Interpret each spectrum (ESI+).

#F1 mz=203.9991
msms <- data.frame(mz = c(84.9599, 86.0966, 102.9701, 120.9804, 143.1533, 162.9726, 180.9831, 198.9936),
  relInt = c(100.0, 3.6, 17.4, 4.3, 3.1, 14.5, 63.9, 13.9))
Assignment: Likely inorganic or metal-containing ion. Confidence 0.80. Eluted at 2.1 min.

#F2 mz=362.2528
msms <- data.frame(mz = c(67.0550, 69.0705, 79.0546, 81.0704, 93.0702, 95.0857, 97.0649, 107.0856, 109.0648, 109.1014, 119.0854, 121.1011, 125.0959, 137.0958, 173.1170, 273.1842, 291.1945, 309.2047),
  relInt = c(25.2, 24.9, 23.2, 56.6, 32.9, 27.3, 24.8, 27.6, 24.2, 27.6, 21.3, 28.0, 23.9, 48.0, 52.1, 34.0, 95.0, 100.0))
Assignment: The ion is C18H36NO6+. This scan alone may not settle the call. Confidence 0.98. Eluted at 2.1 min.
Peak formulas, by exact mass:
67.0550: C5H7+
69.0705: C5H9+
79.0546: C6H7+
81.0704: C6H9+
93.0702: C7H9+
95.0857: C7H11+
97.0649: C6H9O+
107.0856: C8H11+
109.0648: C7H9O+
109.1014: C8H13+
119.0854: C9H11+
121.1011: C9H13+
125.0959: C8H13O+
137.0958: C9H13O+
173.1170: C9H17O3+
273.1842: C18H25O2+ loss of H11NO4
291.1945: C18H27O3+ loss of H9NO3

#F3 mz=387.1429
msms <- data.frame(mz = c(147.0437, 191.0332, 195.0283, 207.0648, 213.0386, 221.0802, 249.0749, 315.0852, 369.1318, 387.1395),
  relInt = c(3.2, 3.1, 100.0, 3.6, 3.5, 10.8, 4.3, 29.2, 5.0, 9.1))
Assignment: Likely formula C21H22O7 ([M+H]+, ion C21H23O7+). Confidence 0.74. Eluted at 2.2 min.
Peak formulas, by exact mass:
195.0283: C9H7O5+
221.0802: C12H13O4+
249.0749: C13H13O5+

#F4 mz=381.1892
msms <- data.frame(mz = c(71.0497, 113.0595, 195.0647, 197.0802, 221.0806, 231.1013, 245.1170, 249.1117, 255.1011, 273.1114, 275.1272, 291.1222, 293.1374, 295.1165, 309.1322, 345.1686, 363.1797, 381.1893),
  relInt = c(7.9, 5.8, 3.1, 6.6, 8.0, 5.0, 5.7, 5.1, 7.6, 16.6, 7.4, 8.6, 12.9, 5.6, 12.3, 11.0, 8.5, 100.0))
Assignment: Losses from the precursor: H2O to 363.1797, 2 H2O to 345.1686. Small ions: 71.0497 C4H7O+. Ranked ion formulas (unconfirmed): C18H30NaO7+, score 0.46. Eluted at 2.0 min.

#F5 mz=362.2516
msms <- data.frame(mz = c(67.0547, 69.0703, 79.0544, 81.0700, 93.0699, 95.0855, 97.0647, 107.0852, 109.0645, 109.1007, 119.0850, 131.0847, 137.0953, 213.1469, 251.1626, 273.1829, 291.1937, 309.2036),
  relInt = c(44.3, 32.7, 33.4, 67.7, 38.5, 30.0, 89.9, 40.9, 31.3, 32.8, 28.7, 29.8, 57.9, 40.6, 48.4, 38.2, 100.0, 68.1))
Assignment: The ion is C18H36NO6+. Confidence 1.00. Eluted at 2.1 min.
Peak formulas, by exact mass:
67.0547: C5H7+
69.0703: C5H9+
79.0544: C6H7+
81.0700: C6H9+
93.0699: C7H9+
95.0855: C7H11+
97.0647: C6H9O+
107.0852: C8H11+
109.0645: C7H9O+
109.1007: C8H13+
119.0850: C9H11+

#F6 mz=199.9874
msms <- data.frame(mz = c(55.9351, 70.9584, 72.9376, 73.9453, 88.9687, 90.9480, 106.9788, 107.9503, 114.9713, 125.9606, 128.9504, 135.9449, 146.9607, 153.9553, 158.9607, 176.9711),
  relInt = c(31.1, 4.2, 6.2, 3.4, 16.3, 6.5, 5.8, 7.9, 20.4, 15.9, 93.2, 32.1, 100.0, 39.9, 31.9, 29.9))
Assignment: Likely inorganic or metal-containing ion. Confidence 0.80. Eluted at 2.2 min.

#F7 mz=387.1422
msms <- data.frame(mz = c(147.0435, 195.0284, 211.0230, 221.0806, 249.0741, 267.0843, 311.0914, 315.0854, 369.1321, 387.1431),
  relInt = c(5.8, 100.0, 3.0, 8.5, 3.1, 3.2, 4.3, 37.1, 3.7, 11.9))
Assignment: Likely formula C21H22O7 ([M+H]+, ion C21H23O7+). Confidence 0.74. Eluted at 2.1 min.
Peak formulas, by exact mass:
147.0435: C9H7O2+
195.0284: C9H7O5+
221.0806: C12H13O4+
311.0914: C18H15O5+ loss of C3H8O2
315.0854: C17H15O6+ loss of C4H8O
387.1431: C21H23O7+ (precursor)

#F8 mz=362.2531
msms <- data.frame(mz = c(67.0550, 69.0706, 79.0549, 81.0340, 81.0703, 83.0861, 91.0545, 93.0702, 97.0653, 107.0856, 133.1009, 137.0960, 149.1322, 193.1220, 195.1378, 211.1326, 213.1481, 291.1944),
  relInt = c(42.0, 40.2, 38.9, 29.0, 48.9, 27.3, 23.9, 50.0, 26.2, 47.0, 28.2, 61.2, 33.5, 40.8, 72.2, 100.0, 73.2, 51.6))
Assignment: Likely formula C18H32O6 ([M+NH4]+, ion C18H36NO6+). This scan alone may not settle the call. Confidence 0.93. Eluted at 2.0 min.
Peak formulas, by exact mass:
67.0550: C5H7+
69.0706: C5H9+
79.0549: C6H7+
81.0340: C5H5O+
81.0703: C6H9+
83.0861: C6H11+
91.0545: C7H7+
93.0702: C7H9+
97.0653: C6H9O+
107.0856: C8H11+
133.1009: C10H13+
137.0960: C9H13O+
149.1322: C11H17+
193.1220: C12H17O2+
195.1378: C12H19O2+
213.1481: C12H21O3+
Ranked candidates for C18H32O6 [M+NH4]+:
delta14-10-PhytoF, CCC(O)C=CC1OC(C(O)CCCCCCCC(=O)O)CC1O 0.11
delta14-9-PhytoF, CCC(O)C=CC(O)C1CC(O)C(CCCCCCCC(=O)O)O1 0.06
FA 18:2+4O, CCC(O)C1CC(O)C(C=CC(O)CCCCCCCC(=O)O)O1 0.05
delta10-13-PhytoF, CCC1OC(C(O)C=CC(O)CCCCCCCC(=O)O)CC1O 0.04
none of these 0.74

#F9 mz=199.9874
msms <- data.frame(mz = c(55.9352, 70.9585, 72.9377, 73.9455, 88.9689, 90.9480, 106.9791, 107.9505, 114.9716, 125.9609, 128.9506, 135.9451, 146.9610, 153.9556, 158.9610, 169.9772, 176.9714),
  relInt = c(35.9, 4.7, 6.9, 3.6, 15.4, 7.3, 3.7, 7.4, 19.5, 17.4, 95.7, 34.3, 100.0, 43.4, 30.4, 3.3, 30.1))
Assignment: Likely inorganic or metal-containing ion. Confidence 0.80. Eluted at 2.1 min.

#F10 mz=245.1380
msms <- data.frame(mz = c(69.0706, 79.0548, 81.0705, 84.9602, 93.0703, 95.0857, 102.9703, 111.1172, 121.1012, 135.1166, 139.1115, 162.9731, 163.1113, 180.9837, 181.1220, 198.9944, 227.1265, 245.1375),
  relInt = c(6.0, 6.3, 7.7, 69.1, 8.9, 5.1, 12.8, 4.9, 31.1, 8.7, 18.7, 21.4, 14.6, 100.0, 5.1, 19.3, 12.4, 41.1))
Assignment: Ion formula probably C12H21O5+. Another ion of the same compound would help confirm this. Much of the strong signal is not assigned to this ion. Eluted at 2.0 min.

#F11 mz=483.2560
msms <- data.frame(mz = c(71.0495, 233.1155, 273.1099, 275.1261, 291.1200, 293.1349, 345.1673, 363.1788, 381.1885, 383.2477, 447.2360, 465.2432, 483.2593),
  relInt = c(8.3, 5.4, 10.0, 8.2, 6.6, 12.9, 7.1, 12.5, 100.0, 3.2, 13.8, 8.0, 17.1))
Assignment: Losses from the precursor: 2 H2O to 447.2360. Eluted at 2.1 min.

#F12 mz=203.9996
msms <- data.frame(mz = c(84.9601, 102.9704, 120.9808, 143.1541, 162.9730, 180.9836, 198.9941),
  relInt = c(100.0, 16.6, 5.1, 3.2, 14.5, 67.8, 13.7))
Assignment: Likely inorganic or metal-containing ion. Confidence 0.80. Eluted at 2.1 min.

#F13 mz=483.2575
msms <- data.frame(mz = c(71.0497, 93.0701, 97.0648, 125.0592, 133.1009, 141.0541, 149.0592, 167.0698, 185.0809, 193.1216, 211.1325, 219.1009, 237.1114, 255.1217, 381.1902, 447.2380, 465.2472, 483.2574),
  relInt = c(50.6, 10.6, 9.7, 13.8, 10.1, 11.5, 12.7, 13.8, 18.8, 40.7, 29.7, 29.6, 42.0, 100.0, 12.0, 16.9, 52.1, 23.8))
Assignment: Losses from the precursor: H2O to 465.2472, 2 H2O to 447.2380. Ranked ion formulas (unconfirmed): C23H40NaO9+, score 0.60. If right, neutral C23H40O9, [M+Na]+. If C23H40NaO9+: fragments: 465.2472 C23H38NaO8+, 255.1217 C11H20NaO5+, 211.1325 C12H19O3+, 193.1216 C12H17O2+, 185.0809 C9H13O4+, 167.0698 C9H11O3+, 149.0592 C9H9O2+, 141.0541 C7H9O3+, 133.1009 C10H13+, 125.0592 C7H9O2+, 97.0648 C6H9O+, 93.0701 C7H9+, 71.0497 C4H7O+. Eluted at 2.1 min.

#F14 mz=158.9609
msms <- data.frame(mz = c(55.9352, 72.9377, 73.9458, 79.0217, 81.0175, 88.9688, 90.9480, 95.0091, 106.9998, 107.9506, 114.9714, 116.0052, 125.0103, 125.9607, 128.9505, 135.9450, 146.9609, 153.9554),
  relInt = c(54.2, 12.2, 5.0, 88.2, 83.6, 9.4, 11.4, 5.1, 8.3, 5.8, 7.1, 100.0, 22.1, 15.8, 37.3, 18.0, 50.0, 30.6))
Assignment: Likely inorganic or metal-containing ion. Confidence 0.80. Eluted at 2.1 min.

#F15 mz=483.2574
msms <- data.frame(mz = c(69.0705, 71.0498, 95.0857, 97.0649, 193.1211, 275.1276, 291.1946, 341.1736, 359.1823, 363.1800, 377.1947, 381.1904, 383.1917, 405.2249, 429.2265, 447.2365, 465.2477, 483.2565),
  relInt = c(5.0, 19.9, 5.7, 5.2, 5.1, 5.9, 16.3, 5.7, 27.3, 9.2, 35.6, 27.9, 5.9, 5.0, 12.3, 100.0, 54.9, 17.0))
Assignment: Losses from the precursor: H2O to 465.2477, 2 H2O to 447.2365, 3 H2O to 429.2265. Small ions: 95.0857 C7H11+, 71.0498 C4H7O+. Eluted at 2.2 min.

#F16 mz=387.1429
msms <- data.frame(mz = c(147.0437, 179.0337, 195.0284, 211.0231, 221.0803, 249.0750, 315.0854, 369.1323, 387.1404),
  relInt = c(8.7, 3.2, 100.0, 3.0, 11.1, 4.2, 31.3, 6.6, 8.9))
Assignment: Likely formula C21H22O7 ([M+H]+, ion C21H23O7+). Confidence 0.74. Eluted at 2.1 min.
Peak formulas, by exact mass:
147.0437: C9H7O2+
195.0284: C9H7O5+
221.0803: C12H13O4+
249.0750: C13H13O5+
315.0854: C17H15O6+ loss of C4H8O
369.1323: C21H21O6+ loss of H2O
387.1404: C21H23O7+ (precursor)

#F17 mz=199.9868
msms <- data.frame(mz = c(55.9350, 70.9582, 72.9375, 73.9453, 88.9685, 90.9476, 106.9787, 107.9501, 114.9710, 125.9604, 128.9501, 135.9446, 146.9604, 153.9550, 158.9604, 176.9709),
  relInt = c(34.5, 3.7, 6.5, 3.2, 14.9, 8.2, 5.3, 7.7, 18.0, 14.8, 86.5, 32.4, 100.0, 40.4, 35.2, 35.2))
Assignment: Likely inorganic or metal-containing ion. Confidence 0.80. Eluted at 2.1 min.

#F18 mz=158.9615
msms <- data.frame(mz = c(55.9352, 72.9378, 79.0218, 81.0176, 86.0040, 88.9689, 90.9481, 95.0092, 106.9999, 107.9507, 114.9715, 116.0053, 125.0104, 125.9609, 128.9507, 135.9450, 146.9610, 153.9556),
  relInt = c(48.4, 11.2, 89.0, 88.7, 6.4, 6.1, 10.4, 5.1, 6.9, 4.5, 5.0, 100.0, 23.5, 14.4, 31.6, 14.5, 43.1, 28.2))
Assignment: Likely inorganic or metal-containing ion. Confidence 0.80. Eluted at 2.0 min.

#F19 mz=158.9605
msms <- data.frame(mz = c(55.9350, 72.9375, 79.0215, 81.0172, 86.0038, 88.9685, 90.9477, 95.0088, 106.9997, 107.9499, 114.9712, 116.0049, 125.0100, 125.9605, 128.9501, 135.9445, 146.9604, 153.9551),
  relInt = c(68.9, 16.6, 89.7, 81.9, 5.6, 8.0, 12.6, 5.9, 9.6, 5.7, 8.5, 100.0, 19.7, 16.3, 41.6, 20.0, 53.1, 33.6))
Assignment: Likely inorganic or metal-containing ion. Confidence 0.80. Eluted at 2.1 min.

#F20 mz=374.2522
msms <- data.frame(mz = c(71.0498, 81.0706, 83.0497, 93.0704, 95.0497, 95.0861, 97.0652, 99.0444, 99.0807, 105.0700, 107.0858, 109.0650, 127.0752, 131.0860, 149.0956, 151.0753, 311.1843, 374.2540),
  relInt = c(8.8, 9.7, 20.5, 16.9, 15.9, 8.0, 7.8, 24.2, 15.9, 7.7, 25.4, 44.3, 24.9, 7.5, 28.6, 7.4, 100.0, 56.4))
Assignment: Small ions: 131.0860 C10H11+, 107.0858 C8H11+, 105.0700 C8H9+, 97.0652 C6H9O+, 95.0861 C7H11+, 95.0497 C6H7O+, 93.0704 C7H9+, 83.0497 C5H7O+, 81.0706 C6H9+, 71.0498 C4H7O+. Ranked ion formulas (unconfirmed): C19H36NO6+, score 0.48. Eluted at 2.0 min.

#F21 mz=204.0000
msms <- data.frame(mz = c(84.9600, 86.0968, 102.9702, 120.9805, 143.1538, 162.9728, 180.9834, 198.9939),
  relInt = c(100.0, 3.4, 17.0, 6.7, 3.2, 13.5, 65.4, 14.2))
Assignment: Likely inorganic or metal-containing ion. Confidence 0.80. Eluted at 2.0 min.

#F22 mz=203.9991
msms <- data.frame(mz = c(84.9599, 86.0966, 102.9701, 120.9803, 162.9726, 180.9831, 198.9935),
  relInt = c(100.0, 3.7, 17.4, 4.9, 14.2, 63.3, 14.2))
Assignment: Likely inorganic or metal-containing ion. Confidence 0.80. Eluted at 2.0 min.

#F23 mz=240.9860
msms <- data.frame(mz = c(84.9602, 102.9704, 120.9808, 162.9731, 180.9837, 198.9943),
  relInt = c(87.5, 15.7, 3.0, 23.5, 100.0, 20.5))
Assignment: Likely inorganic or metal-containing ion. This scan alone may not settle the call. Confidence 0.70. Eluted at 2.0 min.

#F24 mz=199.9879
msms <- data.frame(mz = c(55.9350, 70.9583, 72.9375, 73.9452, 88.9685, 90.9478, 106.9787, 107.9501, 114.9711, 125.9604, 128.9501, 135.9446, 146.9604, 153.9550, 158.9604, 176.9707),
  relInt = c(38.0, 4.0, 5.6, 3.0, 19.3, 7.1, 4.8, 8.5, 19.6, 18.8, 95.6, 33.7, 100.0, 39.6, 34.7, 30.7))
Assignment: Likely inorganic or metal-containing ion. Confidence 0.80. Eluted at 2.0 min.

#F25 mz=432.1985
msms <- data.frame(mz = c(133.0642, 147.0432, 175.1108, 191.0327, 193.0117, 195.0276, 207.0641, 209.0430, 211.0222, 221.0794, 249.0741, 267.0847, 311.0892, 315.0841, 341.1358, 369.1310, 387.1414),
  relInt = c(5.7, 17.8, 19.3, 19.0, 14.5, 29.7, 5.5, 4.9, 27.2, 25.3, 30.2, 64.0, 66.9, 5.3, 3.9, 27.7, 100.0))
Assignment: Ion formula probably C21H31NNaO7+. Another ion of the same compound would help confirm this. Confidence 0.70. Eluted at 2.0 min.
Peak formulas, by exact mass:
133.0642: C9H9O+
175.1108: C10H16NaO+
191.0327: C8H8NaO4+
193.0117: C7H6NaO5+
195.0276: C7H8NaO5+
207.0641: C9H12NaO4+
209.0430: C8H10NaO5+
211.0222: C7H8NaO6+
221.0794: C10H14NaO4+
249.0741: C11H14NaO5+
267.0847: C11H16NaO6+
315.0841: C15H16NaO6+
387.1414: C19H24NaO7+ loss of C2H7N

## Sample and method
Organism: Mallotus paniculatus
Mass spectrometer: Q Exactive
Study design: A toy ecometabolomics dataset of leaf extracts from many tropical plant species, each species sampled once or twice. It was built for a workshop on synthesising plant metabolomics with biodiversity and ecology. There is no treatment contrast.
Material: leaves
Extract: ethyl acetate (100%)
Method: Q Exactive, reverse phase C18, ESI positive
Dataset: sdiv ecometabolomics toydataset
Tags: ecometabolomics
